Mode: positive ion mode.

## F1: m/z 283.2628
121.100 [100] [C9H13+] / 107.085 [90] [C8H11+] / 95.085 [85] [C7H11+] / 135.117 [68] [C10H15+] / 93.069 [48] [C7H9+] / 109.101 [45] [C8H13+] / 97.063 [36] / 97.100 [36] [C7H13+] / 149.131 [33] [C11H17+] / 163.146 [26] / 81.069 [21] [C6H9+] / 111.079 [20] / 111.117 [19] [C8H15+] / 123.117 [17] [C9H15+] / 177.163 [16] / 91.053 [15] [C7H7+] / 101.059 [13] [C5H9O2+] / 112.083 [13]
ID: Likely formula C18H34O2 ([M+H]+, ion C18H35O2+). Likely class: Fatty Acyls. Elutes at 4.4 min.

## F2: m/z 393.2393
155.010 [100] [C3H8O5P+] / 98.983 [94] [H4O4P+] / 95.085 [22] [C7H11+] / 149.023 [10] [C8H5O3+] / 133.099 [10] / 208.059 [9] / 247.941 [9] / 138.089 [8] / 222.224 [8] / 116.994 [8] / 184.075 [8] / 211.025 [8] / 337.188 [8] / 261.961 [8] / 351.212 [8] / 353.202 [8] / 157.022 [8] / 107.085 [7] [C8H11+]
ID: Likely formula C19H37O6P ([M+H]+, ion C19H38O6P+). Elutes at 4.5 min.
Structure candidates for C19H37O6P [M+H]+, most likely first: CPA(16:0/0:0), CCCCCCCCCCCCCCCC(=O)OCC1COP(=O)(O)O1: 30%; something else: 70%

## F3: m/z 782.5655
146.981 [100] [C2H5NaO4P+] / 184.073 [53] / 599.499 [41] / 782.565 [33] [precursor] / 723.492 [31] [C39H73NaO8P+ loss of C3H9N] / 577.518 [24] [C37H69O4+] / 724.496 [17] / 600.503 [14] / 578.517 [9] / 164.992 [9] [C2H7NaO5P+] / 86.096 [7] [C5H12N+] / 597.487 [6] [C39H65O4+] / 601.504 [6] / 780.553 [6] / 265.252 [5] [C18H33O+] / 725.500 [5]
ID: Likely the lipid PC 34:1 (C42H82NO8P, [M+Na]+). Elutes at 5.1 min.

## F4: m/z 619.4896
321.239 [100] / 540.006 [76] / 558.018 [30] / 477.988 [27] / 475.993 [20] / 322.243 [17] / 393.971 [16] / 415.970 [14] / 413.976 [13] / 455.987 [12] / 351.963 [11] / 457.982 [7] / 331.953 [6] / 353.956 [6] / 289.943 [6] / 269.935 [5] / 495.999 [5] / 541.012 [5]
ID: Composition C36H68NaO6+; not identified further. Some main peaks are unassigned, so the spectrum may be mixed. Elutes at 4.7 min.

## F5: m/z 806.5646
184.073 [100] [C5H15NO4P+] / 146.982 [54] / 185.076 [26] / 749.502 [20] / 625.513 [20] [C34H74O7P+] / 623.502 [15] [C41H67O4+] / 627.527 [14] / 605.548 [11] [C39H73O4+] / 804.545 [11] / 621.486 [11] [C41H65O4+] / 806.560 [9] [precursor] / 149.131 [9] [C11H17+] / 750.577 [8] [C44H81NO6P+ loss of C2O2] / 601.521 [7] / 624.498 [7] [C40H66NO4+] / 751.521 [7] [C43H76O8P+ loss of C3H5N] / 177.111 [7] / 603.539 [7]
ID: Likely formula C46H80NO8P ([M+H]+, ion C46H81NO8P+). Likely class: Glycerophospholipids. Elutes at 5.1 min.

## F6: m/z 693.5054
155.010 [100] [C3H8O5P+] / 393.239 [30] [C19H38O6P+] / 239.238 [26] / 265.252 [8] [C18H33O+] / 156.010 [8] / 98.984 [8] [H4O4P+] / 393.292 [8] / 394.242 [7] / 240.242 [7] / 95.086 [6] / 157.013 [6] / 137.133 [6] / 81.067 [6] / 109.100 [5] [C8H13+] / 184.075 [5] / 247.245 [5] / 83.086 [4] [C6H11+] / 355.195 [4]
ID: [M+H]+ of C37H73O9P; a weak lead is CCCCCCCCCCCCCCCC(=O)OCC(COP(=O)(O)OCCO)OC(=O)CCCCCCCCCCCCCCC or something close to it. Likely class: Glycerophospholipids. Elutes at 4.5 min.
Structure candidates for C37H73O9P [M+H]+, most likely first: CCCCCCCCCCCCCCCC(=O)OCC(COP(=O)(O)OCCO)OC(=O)CCCCCCCCCCCCCCC: 40%; something else: 60%

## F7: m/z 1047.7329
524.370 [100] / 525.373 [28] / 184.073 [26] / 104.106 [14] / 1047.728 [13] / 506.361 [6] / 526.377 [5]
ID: Composition C52H109N2O14P2+; not identified further. Some main peaks are unassigned, so the spectrum may be mixed. Elutes at 4.4 min.

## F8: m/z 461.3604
165.091 [100] [C10H13O2+] / 205.119 [25] / 149.096 [17] [C10H13O+] / 137.099 [13] / 163.113 [13] / 191.107 [11] / 173.129 [11] / 166.097 [10] [C10H14O2+•] / 177.088 [10] / 201.131 [9] / 151.076 [8] / 150.098 [8] / 163.076 [8] / 179.107 [8] / 203.102 [8] / 187.114 [7] / 109.101 [7] [C8H13+] / 164.085 [7]
ID: Composition C29H49O4+; not identified further. Likely class: Prenol lipids. A better scan would help confirm this. Elutes at 4.6 min.
Structure candidates for C29H48O4 [M+H]+, most likely first: 13'-carboxy-alpha-tocopherol, Cc1c(C)c2c(c(C)c1O)CCC(C)(CCCC(C)CCCC(C)CCCC(C)C(=O)O)O2: 15%; Cc1c(O)cc2c(c1C)OC(C)(CCCC(C)C(CCC(C)CCCC(C)C)C(=O)O)CC2: 6%; something else: 79%

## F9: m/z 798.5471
538.517 [100] [C34H68NO3+] / 184.073 [78] [C5H15NO4P+] / 539.521 [24] / 185.075 [15] / 520.504 [9] / 540.518 [9] / 326.301 [8] / 612.566 [7] / 355.267 [6] / 235.172 [6] / 104.109 [5] / 162.956 [5] / 241.195 [5] / 168.068 [5] / 308.291 [5] / 620.651 [5] / 327.309 [5] / 795.479 [5]
ID: Likely the lipid PI-Cer 34:0;O3 (C40H80NO12P, [M+H]+). Elutes at 4.7 min.

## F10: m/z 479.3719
165.090 [100] [C10H13O2+] / 205.121 [15] [C13H17O2+] / 177.090 [13] [C11H13O2+] / 149.097 [12] / 191.106 [12] [C12H15O2+] / 109.098 [10] / 163.109 [9] / 443.348 [9] [C29H47O3+ loss of 2 H2O] / 189.131 [9] / 137.095 [8] [C9H13O+] / 166.093 [8] / 123.118 [7] / 179.066 [7] / 206.134 [6] / 149.132 [6] [C11H17+] / 203.105 [6] [C13H15O2+] / 444.365 [6] / 126.021 [5]
ID: Likely formula C29H50O5 ([M+H]+, ion C29H51O5+). Likely class: Prenol lipids. A better scan would help confirm this. Elutes at 4.6 min.
Structure candidates for C29H50O5 [M+H]+, most likely first: Cc1c(C)c2c(c(C)c1O)CCC(C)(CCCC(C)CCCC(C)(O)CCC(O)C(C)(C)O)O2: 26%; Cc1c(C)c2c(c(C)c1O)CCC(C)(CCCC(CO)CCCC(CO)CCCC(C)CO)O2: 8%; CCC(O)C(O)CCC(C)(O)CCCC(C)CCCC1(C)CCc2c(C)c(O)c(C)c(C)c2O1: 7%; something else: 59%

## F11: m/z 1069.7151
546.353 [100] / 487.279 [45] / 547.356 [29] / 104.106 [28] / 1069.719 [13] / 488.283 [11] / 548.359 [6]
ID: Composition C52H108N2NaO14P2+; not identified further. Some main peaks are unassigned, so the spectrum may be mixed. Elutes at 4.3 min.

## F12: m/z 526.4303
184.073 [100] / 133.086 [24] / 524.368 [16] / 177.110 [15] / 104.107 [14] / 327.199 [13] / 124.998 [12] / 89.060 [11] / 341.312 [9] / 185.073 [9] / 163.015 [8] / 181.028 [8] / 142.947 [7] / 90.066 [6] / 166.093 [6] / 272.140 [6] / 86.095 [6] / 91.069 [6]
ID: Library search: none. No formula scored well. By mass alone: 133.086 C6H13O3+, 104.107 C5H14NO+. Elutes at 4.8 min.

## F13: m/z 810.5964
184.073 [100] [C5H15NO4P+] / 146.981 [28] / 552.534 [21] [C35H70NO3+] / 625.510 [11] / 810.604 [10] [precursor] / 751.505 [9] / 750.509 [9] / 808.585 [8] / 627.537 [8] / 553.542 [7] / 626.578 [7] / 605.552 [6] / 627.575 [5] / 749.513 [5] / 604.532 [5] / 628.534 [4] / 186.074 [4] [C8H12NO4+] / 629.539 [4]
ID: Likely formula C46H84NO8P ([M+H]+, ion C46H85NO8P+). Likely class: Glycerophospholipids. Elutes at 5.0 min.

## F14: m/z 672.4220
184.073 [100] / 489.352 [32] [C28H50NaO5+] / 613.342 [17] / 672.431 [14] / 614.350 [13] / 490.361 [11] [C24H54NNaO5P+] / 133.067 [7] / 491.362 [6] / 86.095 [6] / 467.369 [6] [C26H52NaO5+] / 655.299 [6] / 170.875 [5] / 430.299 [5] / 217.121 [5] [C14H17O2+] / 164.986 [5] / 489.212 [5] / 539.183 [5] / 186.078 [5]
ID: Best ion formula, uncertain: C33H64NNaO9P+. Elutes at 4.9 min.

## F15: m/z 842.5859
546.352 [100] [C28H53NO7P+] / 487.279 [93] [C25H44O7P+] / 104.106 [77] [C5H14NO+] / 547.355 [30] / 488.280 [23] / 146.984 [15] [C4H4O4P+] / 184.075 [10] [C12H10NO+] / 840.421 [10] / 86.099 [9] / 479.333 [9] [C28H47O6+] / 105.107 [8] / 548.356 [8] / 341.294 [8] / 99.080 [7] [C6H11O+] / 723.460 [7] / 488.227 [7] / 524.352 [7] / 239.115 [6]
ID: Best ion formula, uncertain: C46H85NO10P+. A better scan would help confirm this. Elutes at 4.4 min.

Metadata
Organism or sample type: Mus musculus
MS platform: impact
Material: feces
Genotype: ApoE knockout
Dataset: ApoE-Knockout Mice Hypoxia Antibiotics
